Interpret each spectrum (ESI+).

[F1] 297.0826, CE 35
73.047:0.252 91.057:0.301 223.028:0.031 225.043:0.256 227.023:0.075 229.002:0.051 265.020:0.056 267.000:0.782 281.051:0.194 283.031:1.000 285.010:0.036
Likely siloxane background ion. Confidence 0.95. tR 6 s.

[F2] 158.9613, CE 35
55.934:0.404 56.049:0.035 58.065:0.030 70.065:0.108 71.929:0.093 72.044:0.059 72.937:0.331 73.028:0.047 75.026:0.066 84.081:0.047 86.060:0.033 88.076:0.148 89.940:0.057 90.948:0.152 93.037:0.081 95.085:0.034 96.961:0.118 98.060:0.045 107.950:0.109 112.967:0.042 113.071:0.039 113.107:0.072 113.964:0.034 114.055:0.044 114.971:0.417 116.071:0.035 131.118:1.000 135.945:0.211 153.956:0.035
Reads as iron adduct ion (FeC3H5NO3+). Confidence 0.97. tR 6 s.

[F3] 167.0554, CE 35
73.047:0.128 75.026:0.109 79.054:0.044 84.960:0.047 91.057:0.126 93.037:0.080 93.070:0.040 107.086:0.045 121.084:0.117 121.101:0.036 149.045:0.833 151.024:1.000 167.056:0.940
Best ion formula, uncertain: C5H11O6+. This spectrum alone may not be enough to confirm it. Confidence 0.76. tR 7 s.
Candidates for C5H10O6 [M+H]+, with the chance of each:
  Xylonic acid, O=C(O)C(O)C(O)C(O)CO, p=31%
  Xylan,Birch, OC1OC(O)C(O)C(O)C1O, p=3%
  none of these, p=66%
Peak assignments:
  167.056 precursor
  151.024 C4H7O6+ (CH4 lost)
  149.045 C5H9O5+ (H2O lost)

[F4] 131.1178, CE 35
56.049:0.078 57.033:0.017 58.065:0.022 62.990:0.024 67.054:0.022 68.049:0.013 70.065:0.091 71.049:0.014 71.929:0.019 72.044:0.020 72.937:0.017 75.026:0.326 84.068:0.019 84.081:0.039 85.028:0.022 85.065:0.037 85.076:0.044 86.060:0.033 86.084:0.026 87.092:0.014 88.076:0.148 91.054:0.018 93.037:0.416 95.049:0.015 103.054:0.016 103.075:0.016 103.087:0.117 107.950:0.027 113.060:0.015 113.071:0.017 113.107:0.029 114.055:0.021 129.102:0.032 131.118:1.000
Ion formula C6H15N2O+; adduct and structure open. May be an in-source fragment. The spectrum may be mixed. tR 7 s.

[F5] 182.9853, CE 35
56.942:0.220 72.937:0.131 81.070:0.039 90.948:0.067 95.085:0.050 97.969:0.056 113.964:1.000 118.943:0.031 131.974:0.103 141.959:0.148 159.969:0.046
Likely inorganic or metal-containing ion. Confidence 0.80. The spectrum may be mixed. tR 7 s.

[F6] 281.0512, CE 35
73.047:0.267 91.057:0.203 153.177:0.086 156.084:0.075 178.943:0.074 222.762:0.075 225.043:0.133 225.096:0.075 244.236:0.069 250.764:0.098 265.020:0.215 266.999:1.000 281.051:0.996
Likely siloxane background ion. Confidence 0.95. tR 7 s.

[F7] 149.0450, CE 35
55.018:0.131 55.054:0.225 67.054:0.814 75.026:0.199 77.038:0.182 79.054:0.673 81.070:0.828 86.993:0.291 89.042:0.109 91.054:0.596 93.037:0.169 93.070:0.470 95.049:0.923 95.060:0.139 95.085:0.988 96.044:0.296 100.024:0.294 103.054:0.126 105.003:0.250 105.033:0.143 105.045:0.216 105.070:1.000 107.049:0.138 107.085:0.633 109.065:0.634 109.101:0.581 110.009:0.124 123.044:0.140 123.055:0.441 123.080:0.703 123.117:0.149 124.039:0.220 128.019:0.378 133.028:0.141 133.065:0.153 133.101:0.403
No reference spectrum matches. No formula scored well. By mass alone: 105.045 C6H5N2+, 96.044 C5H6NO+, 95.049 C6H7O+, 79.054 C6H7+, 55.018 C3H3O+. tR 7 s.

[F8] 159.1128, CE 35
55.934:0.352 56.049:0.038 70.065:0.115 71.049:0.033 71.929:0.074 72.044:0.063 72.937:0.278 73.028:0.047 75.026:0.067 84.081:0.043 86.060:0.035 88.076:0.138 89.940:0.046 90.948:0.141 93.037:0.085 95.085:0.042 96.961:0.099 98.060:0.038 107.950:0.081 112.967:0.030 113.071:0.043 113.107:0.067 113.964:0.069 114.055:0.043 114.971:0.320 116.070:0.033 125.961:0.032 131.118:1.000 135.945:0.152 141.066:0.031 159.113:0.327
Tentatively 4-(2-hydroxyethyl)piperazine-1-carbaldehyde, O=CN1CCN(CCO)CC1 or a related isomer (C7H14N2O2, [M+H]+). Confidence 0.52. The spectrum may be mixed. tR 8 s.
Candidates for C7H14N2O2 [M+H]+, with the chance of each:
  4-(2-hydroxyethyl)piperazine-1-carbaldehyde, O=CN1CCN(CCO)CC1, p=42%
  2-(2-hydroxyethyl)piperazine-1-carbaldehyde, O=CN1CCNCC1CCO, p=3%
  none of these, p=55%
Peak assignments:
  159.113 precursor
  131.118 C6H15N2O+ (CO lost)
  114.055 C5H8NO2+ (C2H7N lost)
  113.107 C6H13N2+ (CH2O2 lost)
  113.071 C5H9N2O+ (C2H6O lost)
  88.076 C4H10NO+ (C3H5NO lost)
  84.081 C5H10N+ (C2H5NO2 lost)
  73.028 C3H5O2+ (C4H10N2 lost)
  72.044 C3H6NO+ (C4H9NO lost)
  70.065 C4H8N+ (C3H7NO2 lost)

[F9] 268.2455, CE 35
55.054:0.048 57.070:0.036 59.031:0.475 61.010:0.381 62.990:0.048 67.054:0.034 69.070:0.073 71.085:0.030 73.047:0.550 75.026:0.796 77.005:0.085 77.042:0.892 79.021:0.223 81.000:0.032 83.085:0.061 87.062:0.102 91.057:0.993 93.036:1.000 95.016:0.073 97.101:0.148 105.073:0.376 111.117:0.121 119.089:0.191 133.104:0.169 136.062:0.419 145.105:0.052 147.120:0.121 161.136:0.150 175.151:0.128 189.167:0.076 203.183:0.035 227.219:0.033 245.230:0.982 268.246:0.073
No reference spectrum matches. No formula scored well. tR 8 s.

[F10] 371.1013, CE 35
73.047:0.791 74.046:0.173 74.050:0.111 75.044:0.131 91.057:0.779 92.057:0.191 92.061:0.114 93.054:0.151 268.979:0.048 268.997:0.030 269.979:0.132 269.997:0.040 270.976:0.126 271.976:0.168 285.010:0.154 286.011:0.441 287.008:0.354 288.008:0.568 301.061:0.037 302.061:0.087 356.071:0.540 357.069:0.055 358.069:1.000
Likely metal adduct ion. Confidence 0.50. tR 8 s.

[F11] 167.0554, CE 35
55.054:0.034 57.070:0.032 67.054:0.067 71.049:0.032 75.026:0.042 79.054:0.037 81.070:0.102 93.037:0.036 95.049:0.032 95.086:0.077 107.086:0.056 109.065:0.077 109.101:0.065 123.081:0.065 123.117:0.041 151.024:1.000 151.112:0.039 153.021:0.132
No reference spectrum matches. Formula candidates: C6H15OS2+ (54% of fragment height). tR 8 s.

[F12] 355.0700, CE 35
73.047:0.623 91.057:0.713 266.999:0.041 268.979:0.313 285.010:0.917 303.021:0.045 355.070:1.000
Likely siloxane background ion. Confidence 0.95. tR 8 s.

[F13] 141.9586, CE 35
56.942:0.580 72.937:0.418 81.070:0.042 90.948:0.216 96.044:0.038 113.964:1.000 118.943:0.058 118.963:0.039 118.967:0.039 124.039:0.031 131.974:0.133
Reads as iron adduct ion (FeC3H4NO2+). Confidence 0.97. tR 8 s.

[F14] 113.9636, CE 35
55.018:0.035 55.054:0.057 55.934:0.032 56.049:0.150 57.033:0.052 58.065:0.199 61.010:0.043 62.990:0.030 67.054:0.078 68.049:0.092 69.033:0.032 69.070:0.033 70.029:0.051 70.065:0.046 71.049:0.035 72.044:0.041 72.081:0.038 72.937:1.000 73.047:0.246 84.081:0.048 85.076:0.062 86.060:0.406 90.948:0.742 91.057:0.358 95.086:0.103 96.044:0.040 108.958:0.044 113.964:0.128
Reads as iron adduct ion (FeC2H4NO+). This scan alone may not settle the call. Confidence 0.95. tR 9 s.

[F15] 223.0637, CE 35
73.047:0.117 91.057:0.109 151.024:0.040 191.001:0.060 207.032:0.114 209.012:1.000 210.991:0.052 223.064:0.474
Likely metal adduct ion. Confidence 0.55. tR 9 s.

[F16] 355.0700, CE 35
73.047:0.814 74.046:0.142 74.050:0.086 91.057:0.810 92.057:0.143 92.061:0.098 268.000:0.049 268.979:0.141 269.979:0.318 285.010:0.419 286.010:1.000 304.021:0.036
Likely siloxane background ion. This scan alone may not settle the call. Confidence 0.93. tR 9 s.

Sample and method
Sample origin: Homo sapiens
MS platform: Thermo Orbitrap Fusion Lumos Tribrid
Sample metadata: clinical group: leukemia; material: pre-infusion CD19 CAR-T cells; method: reversed-phase positive mode; sample source: CAR-T cells; outcome: Short term responders
Dataset: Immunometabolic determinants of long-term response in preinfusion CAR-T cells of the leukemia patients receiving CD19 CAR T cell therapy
